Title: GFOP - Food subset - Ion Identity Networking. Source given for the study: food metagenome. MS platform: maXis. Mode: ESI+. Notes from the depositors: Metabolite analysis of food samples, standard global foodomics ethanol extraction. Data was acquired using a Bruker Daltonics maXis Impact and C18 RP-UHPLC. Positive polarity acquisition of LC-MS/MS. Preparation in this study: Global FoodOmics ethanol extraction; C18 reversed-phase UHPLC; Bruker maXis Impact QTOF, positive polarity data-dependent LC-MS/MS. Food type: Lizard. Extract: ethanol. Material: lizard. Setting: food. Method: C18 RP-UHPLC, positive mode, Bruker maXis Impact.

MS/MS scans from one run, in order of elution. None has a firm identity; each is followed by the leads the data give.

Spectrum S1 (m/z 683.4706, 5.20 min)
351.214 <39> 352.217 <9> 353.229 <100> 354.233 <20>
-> Ion formula probably C36H68NaO10+.
Fragment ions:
  351.214 C18H32NaO5+
  353.229 C18H34NaO5+

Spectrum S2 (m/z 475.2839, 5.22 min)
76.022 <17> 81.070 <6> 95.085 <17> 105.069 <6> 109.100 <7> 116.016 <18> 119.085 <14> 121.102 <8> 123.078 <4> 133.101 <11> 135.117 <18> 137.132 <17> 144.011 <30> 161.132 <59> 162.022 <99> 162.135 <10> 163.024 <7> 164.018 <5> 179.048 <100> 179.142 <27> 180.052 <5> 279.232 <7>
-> C23H43N2O6S+; most likely C23H42N2O6S as [M+H]+. No structure assigned. Class: Carboxylic acids and derivatives.
Fragment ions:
  76.022 C2H6NS+
  81.070 C6H9+
  95.085 C7H11+
  105.069 C8H9+
  109.100 C8H13+
  116.016 C4H6NOS+
  119.085 C9H11+
  133.101 C10H13+
  135.117 C10H15+
  137.132 C10H17+
  144.011 C5H6NO2S+
  161.132 C12H17+
  162.022 C5H8NO3S+
  164.018 C4H6NO6+
  179.142 C12H19O+
  279.232 C18H31O2+ loss of C5H12N2O4S

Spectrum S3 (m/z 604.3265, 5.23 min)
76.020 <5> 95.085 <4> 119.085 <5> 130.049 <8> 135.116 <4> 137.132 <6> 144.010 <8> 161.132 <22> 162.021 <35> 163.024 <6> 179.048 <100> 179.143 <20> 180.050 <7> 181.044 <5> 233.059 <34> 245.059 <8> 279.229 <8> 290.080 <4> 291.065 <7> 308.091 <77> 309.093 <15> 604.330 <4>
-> Ion formula probably C28H50N3O9S+. Class: Carboxylic acids and derivatives.
Fragment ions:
  119.085 C9H11+
  130.049 C5H8NO3+
  135.116 C10H15+
  137.132 C10H17+
  161.132 C12H17+
  162.021 C5H8NO3S+
  179.143 C12H19O+
  291.065 C18H11O4+
  604.330 C28H50N3O9S+ (precursor)

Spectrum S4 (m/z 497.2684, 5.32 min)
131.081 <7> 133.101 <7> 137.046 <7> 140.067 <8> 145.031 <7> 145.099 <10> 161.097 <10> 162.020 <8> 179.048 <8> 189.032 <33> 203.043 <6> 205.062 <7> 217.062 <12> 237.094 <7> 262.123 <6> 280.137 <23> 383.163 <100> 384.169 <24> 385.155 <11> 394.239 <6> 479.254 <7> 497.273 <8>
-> Tentatively LTD4, CCCCCC=CCC=CC=CC=CC(SCC(N)C(=O)NCC(=O)O)C(O)CCCC(=O)O or a related isomer (C25H40N2O6S, [M+H]+).
Fragment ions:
  131.081 C5H11N2O2+
  133.101 C10H13+
  145.031 C6H9O2S+
  161.097 C11H13O+
  237.094 C13H17O2S+
  280.137 C15H22NO2S+
  383.163 C18H27N2O5S+ loss of C7H14O
  385.155 C18H27NO6S+•
  394.239 C22H36NO3S+ loss of C3H5NO3
Ranked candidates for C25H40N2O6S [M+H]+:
  LTD4, CCCCCC=CCC=CC=CC=CC(SCC(N)C(=O)NCC(=O)O)C(O)CCCC(=O)O, p=0.58
  not listed, p=0.42

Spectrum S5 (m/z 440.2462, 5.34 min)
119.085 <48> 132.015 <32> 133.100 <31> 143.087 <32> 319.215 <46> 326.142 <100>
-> Ion formula probably C21H39NNaO5S+. Another ion of the same compound would help confirm this.

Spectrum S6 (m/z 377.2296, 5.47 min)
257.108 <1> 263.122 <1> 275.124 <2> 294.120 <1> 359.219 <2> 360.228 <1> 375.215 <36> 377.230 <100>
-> Ranked ion formulas (unconfirmed): C20H34NaO5+, score 0.19. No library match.

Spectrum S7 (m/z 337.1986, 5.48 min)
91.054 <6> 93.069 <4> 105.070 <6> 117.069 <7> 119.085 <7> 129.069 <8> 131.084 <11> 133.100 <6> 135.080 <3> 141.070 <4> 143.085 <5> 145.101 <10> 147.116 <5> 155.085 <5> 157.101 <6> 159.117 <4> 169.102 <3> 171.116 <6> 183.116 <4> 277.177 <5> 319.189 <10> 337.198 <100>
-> Losses from the precursor: C2H4O2 to 277.177. Low-mass fragments fit 171.116 C13H15+, 159.117 C12H15+, 157.101 C12H13+, 155.085 C12H11+, 147.116 C11H15+, 145.101 C11H13+, 143.085 C11H11+, 141.070 C11H9+, 133.100 C10H13+, 131.084 C10H11+, 129.069 C10H9+, 119.085 C9H11+, 117.069 C9H9+, 105.070 C8H9+, 93.069 C7H9+, 91.054 C7H7+. Possible markers: 91.054 (benzyl or tropylium). No formula scored well. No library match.

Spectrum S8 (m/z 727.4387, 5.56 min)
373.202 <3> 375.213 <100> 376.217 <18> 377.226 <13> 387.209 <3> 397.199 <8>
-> Ion formula probably C40H64NaO10+.
Fragment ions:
  375.213 C20H32NaO5+
  377.226 C29H29+
  397.199 C24H29O5+
